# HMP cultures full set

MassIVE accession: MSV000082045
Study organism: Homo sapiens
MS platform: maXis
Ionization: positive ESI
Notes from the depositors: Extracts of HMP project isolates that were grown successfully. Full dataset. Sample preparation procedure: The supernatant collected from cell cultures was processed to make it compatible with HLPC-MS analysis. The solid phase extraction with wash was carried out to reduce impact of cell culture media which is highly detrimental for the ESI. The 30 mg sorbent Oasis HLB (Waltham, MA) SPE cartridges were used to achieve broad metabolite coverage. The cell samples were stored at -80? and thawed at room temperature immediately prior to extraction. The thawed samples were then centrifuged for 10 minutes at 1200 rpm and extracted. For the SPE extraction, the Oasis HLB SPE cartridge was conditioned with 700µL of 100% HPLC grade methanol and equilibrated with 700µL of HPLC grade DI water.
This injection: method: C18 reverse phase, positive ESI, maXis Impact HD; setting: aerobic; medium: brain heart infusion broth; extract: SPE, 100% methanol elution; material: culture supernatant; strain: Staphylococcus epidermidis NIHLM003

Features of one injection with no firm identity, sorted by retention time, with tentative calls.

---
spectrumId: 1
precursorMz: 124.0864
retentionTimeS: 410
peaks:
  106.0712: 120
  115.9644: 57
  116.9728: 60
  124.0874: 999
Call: Best ion formula, uncertain: C6H10N3+.

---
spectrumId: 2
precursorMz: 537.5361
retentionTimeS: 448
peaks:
  107.0853: 26
  163.1490: 26
  239.0050: 21
  239.2407: 17
  255.2512: 19
  267.0956: 28
  281.2965: 229
  282.2788: 999  # C18H36NO+
  283.2856: 212
  284.2839: 39
  299.0602: 28
  299.3047: 304  # C18H39N2O+
  300.2253: 18
  300.3085: 103
  310.3083: 18
  371.1019: 21
  382.8915: 20
  520.5327: 17
Call: Tentatively N-[2-(hexadecanoylamino)ethyl]hexadecanamide, CCCCCCCCCCCCCCCC(=O)NCCNC(=O)CCCCCCCCCCCCCCC or a related isomer (C34H68N2O2, [M+H]+). A better scan would help confirm this. (p = 0.63).
Structure candidates for C34H68N2O2 [M+H]+, most likely first: N-[2-(hexadecanoylamino)ethyl]hexadecanamide, CCCCCCCCCCCCCCCC(=O)NCCNC(=O)CCCCCCCCCCCCCCC (0.63); none of these (0.37)

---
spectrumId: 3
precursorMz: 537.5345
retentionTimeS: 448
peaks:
  114.9599: 25
  162.9030: 23
  163.1432: 27
  223.2023: 27
  269.8234: 36
  280.7587: 26
  280.8799: 31
  281.2959: 359  # C18H37N2+
  282.2800: 999  # C18H36NO+
  283.2850: 152
  283.3337: 23
  299.3066: 799  # C18H39N2O+
  300.3117: 178
  310.2677: 29
  310.3022: 30
  331.7293: 28
  535.1122: 30
  537.5373: 274  # C34H69N2O2+ (precursor)
Call: Tentatively N-[2-(hexadecanoylamino)ethyl]hexadecanamide, CCCCCCCCCCCCCCCC(=O)NCCNC(=O)CCCCCCCCCCCCCCC or a related isomer (C34H68N2O2, [M+H]+). (p = 0.65).
Structure candidates for C34H68N2O2 [M+H]+, most likely first: N-[2-(hexadecanoylamino)ethyl]hexadecanamide, CCCCCCCCCCCCCCCC(=O)NCCNC(=O)CCCCCCCCCCCCCCC (0.65); none of these (0.35)

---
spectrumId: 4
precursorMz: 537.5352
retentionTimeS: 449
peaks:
  154.9861: 25
  187.0282: 26
  191.0018: 28
  254.2419: 36
  281.2958: 267  # C18H37N2+
  282.2788: 999  # C18H36NO+
  283.2823: 180
  285.2869: 26
  298.1431: 22
  299.3058: 821  # C18H39N2O+
  300.2786: 20
  300.3079: 77
  301.3034: 19
  356.0613: 18
  358.0836: 23
  457.0673: 18
  519.5342: 63
  537.5356: 571  # C34H69N2O2+ (precursor)
Call: Tentatively N-[2-(hexadecanoylamino)ethyl]hexadecanamide, CCCCCCCCCCCCCCCC(=O)NCCNC(=O)CCCCCCCCCCCCCCC or a related isomer (C34H68N2O2, [M+H]+). A better scan would help confirm this. (p = 0.63).
Structure candidates for C34H68N2O2 [M+H]+, most likely first: N-[2-(hexadecanoylamino)ethyl]hexadecanamide, CCCCCCCCCCCCCCCC(=O)NCCNC(=O)CCCCCCCCCCCCCCC (0.63); none of these (0.37)

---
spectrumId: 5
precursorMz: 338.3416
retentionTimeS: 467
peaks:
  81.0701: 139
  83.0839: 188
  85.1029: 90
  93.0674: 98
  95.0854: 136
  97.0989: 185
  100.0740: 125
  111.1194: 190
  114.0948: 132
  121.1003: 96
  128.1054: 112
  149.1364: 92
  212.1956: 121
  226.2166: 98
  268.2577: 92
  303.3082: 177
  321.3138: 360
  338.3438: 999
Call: Neutral losses: NH3 to 321.3138. By mass alone: 95.0854 C7H11+, 81.0701 C6H9+. Formula: undetermined. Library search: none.

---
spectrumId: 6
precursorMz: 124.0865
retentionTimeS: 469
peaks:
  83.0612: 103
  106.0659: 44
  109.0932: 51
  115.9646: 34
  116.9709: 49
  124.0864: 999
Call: Best ion formula, uncertain: C6H10N3+.

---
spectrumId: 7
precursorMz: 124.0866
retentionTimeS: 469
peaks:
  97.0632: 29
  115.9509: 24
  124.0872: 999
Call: C6H10N3+; most likely C6H9N3 as [M+H]+. No structure assigned. A better scan would help confirm this. (p = 0.86).
Structure candidates for C6H9N3 [M+H]+, most likely first: 2-amino-4,6-dimethylpyrimidine, Cc1cc(C)nc(N)n1 (0.31); 1,5-dimethyl-3H-pyrazole-2-carbonitrile, CC1=CCN(C#N)N1C (0.05); none of these (0.64)

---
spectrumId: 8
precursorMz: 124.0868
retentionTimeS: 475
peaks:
  83.0611: 148  # C4H7N2+ (C2H3N lost)
  115.9626: 36
  124.0867: 999  # C6H10N3+ (precursor)
Call: Composition C6H10N3+; not identified further. A better scan would help confirm this. (p = 0.94)

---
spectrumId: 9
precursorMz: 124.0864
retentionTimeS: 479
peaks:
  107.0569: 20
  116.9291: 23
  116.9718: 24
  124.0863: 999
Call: C6H10N3+; most likely C6H9N3 as [M+H]+. No structure assigned.

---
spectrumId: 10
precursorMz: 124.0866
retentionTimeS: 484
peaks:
  83.0606: 125  # C4H7N2+ (C2H3N lost)
  106.0630: 31
  124.0871: 999  # C6H10N3+ (precursor)
Call: Composition C6H10N3+; not identified further. A better scan would help confirm this. (p = 0.98)

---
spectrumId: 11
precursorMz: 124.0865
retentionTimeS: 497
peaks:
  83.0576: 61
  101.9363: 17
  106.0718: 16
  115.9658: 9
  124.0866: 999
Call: Best ion formula, uncertain: C6H10N3+.

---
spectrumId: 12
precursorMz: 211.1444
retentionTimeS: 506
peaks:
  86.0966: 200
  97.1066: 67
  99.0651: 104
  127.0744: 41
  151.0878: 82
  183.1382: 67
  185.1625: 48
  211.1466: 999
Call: By mass alone: 86.0966 C5H12N+. Often a marker: 86.0966 (leucine or isoleucine immonium); isomers are possible. Formula: undetermined. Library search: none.

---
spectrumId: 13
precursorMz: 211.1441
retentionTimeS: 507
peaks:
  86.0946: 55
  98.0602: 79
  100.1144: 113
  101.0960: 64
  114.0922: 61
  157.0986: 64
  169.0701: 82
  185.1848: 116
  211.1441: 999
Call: C11H19N2O2+; most likely C11H18N2O2 as [M+H]+. No structure assigned.

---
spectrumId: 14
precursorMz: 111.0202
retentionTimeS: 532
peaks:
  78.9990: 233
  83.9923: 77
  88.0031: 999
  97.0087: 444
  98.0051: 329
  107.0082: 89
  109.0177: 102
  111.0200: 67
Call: Best ion formula, uncertain: C2H8O3P+. A better scan would help confirm this. Much of the strong signal is not assigned to this ion.

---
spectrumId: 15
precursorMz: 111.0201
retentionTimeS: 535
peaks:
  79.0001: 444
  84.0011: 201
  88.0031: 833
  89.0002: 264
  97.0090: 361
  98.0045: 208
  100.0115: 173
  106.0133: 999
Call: Best ion formula, uncertain: C2H8O3P+. A better scan would help confirm this. Much of the strong signal is not assigned to this ion.

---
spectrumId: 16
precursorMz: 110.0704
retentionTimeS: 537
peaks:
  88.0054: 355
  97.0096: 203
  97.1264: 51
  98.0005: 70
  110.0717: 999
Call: Composition C5H8N3+; not identified further. A better scan would help confirm this.

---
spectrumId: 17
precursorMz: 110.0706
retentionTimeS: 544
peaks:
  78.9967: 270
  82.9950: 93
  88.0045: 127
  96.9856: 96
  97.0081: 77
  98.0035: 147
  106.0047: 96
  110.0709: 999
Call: C5H8N3+; most likely C5H7N3 as [M+H]+. No structure assigned.

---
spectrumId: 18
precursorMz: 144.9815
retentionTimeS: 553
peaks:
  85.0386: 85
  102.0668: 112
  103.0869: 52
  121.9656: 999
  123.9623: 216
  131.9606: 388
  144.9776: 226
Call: Likely inorganic or metal-containing ion. (p = 0.80)

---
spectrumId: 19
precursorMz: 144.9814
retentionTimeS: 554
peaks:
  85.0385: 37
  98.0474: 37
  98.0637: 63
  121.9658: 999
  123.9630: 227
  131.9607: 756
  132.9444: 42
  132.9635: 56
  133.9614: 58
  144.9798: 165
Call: Likely inorganic or metal-containing ion. (p = 0.80)

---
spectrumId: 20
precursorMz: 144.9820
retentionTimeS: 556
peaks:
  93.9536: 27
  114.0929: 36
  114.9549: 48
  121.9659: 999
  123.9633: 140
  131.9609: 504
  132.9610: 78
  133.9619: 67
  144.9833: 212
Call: Likely inorganic or metal-containing ion. (p = 0.80)

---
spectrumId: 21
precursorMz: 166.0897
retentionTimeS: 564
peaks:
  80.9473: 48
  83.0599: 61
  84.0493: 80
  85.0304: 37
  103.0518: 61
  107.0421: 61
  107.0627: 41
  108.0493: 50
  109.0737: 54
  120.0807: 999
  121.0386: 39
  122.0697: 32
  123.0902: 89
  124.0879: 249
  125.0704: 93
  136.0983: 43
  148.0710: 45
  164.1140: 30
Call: Formula: undetermined. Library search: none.

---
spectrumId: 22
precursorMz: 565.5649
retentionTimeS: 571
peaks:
  181.0525: 28
  229.0607: 36
  233.1181: 29
  241.0629: 31
  264.2680: 48  # C18H34N+
  281.3011: 91
  282.2803: 999  # C18H36NO+
  283.2859: 122
  299.3026: 263  # C18H39N2O+
  309.3245: 148  # C20H41N2+
  310.3077: 644  # C20H40NO+
  311.3124: 88
  327.3403: 200
  328.3394: 104
  470.0285: 35
  474.7509: 31
  529.4426: 37
  565.5684: 355  # C36H73N2O2+ (precursor)
Call: Likely N-[2-(hexadecanoylamino)ethyl]octadecanamide, CCCCCCCCCCCCCCCCCC(=O)NCCNC(=O)CCCCCCCCCCCCCCC or a close isomer (C36H72N2O2, [M+H]+). (p = 0.71).
Structure candidates for C36H72N2O2 [M+H]+, most likely first: N-[2-(hexadecanoylamino)ethyl]octadecanamide, CCCCCCCCCCCCCCCCCC(=O)NCCNC(=O)CCCCCCCCCCCCCCC (0.71); none of these (0.29)

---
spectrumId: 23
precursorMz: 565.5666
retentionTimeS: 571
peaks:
  158.9461: 41
  281.2950: 286  # C18H37N2+
  282.2784: 923  # C18H36NO+
  282.3217: 152
  283.2852: 87
  284.2906: 88
  299.3083: 269
  300.3137: 92
  307.1599: 40
  309.3240: 167  # C20H41N2+
  310.3082: 999  # C20H40NO+
  310.3533: 41
  311.3165: 206
  327.3355: 421  # C20H43N2O+
  328.3409: 41
  525.3678: 49
  547.5463: 56
  565.5634: 495  # C36H73N2O2+ (precursor)
Call: Likely N-[2-(hexadecanoylamino)ethyl]octadecanamide, CCCCCCCCCCCCCCCCCC(=O)NCCNC(=O)CCCCCCCCCCCCCCC or a close isomer (C36H72N2O2, [M+H]+). (p = 0.71).
Structure candidates for C36H72N2O2 [M+H]+, most likely first: N-[2-(hexadecanoylamino)ethyl]octadecanamide, CCCCCCCCCCCCCCCCCC(=O)NCCNC(=O)CCCCCCCCCCCCCCC (0.71); none of these (0.29)

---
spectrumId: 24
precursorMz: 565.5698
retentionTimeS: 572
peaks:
  281.2950: 290  # C18H37N2+
  282.2779: 991  # C18H36NO+
  283.2812: 251
  284.2839: 42
  299.3087: 284
  300.3085: 126
  301.3113: 24
  309.3279: 250  # C20H41N2+
  310.3108: 999  # C20H40NO+
  311.3171: 191
  312.3212: 52
  327.0753: 17
  327.3364: 584  # C20H43N2O+
  328.3435: 123
  329.3026: 20
  416.0637: 17
  547.5446: 24
  565.5671: 681  # C36H73N2O2+ (precursor)
Call: Likely N-[2-(hexadecanoylamino)ethyl]octadecanamide, CCCCCCCCCCCCCCCCCC(=O)NCCNC(=O)CCCCCCCCCCCCCCC or a close isomer (C36H72N2O2, [M+H]+). (p = 0.72).
Structure candidates for C36H72N2O2 [M+H]+, most likely first: N-[2-(hexadecanoylamino)ethyl]octadecanamide, CCCCCCCCCCCCCCCCCC(=O)NCCNC(=O)CCCCCCCCCCCCCCC (0.72); none of these (0.28)

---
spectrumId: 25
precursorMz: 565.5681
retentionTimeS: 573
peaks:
  281.2951: 297  # C18H37N2+
  281.9922: 17
  282.2798: 971  # C18H36NO+
  283.2831: 159
  284.2865: 20
  299.3046: 451  # C18H39N2O+
  300.3135: 48
  301.3150: 27
  309.3261: 255  # C20H41N2+
  310.3106: 999  # C20H40NO+
  311.3130: 210
  312.3208: 29
  327.2950: 17
  327.3386: 440
  328.3413: 97
  547.5523: 25
  548.5630: 21
  565.5677: 629  # C36H73N2O2+ (precursor)
Call: Likely N-[2-(hexadecanoylamino)ethyl]octadecanamide, CCCCCCCCCCCCCCCCCC(=O)NCCNC(=O)CCCCCCCCCCCCCCC or a close isomer (C36H72N2O2, [M+H]+). Class: Fatty Acyls. (p = 0.73).
Structure candidates for C36H72N2O2 [M+H]+, most likely first: N-[2-(hexadecanoylamino)ethyl]octadecanamide, CCCCCCCCCCCCCCCCCC(=O)NCCNC(=O)CCCCCCCCCCCCCCC (0.73); none of these (0.27)
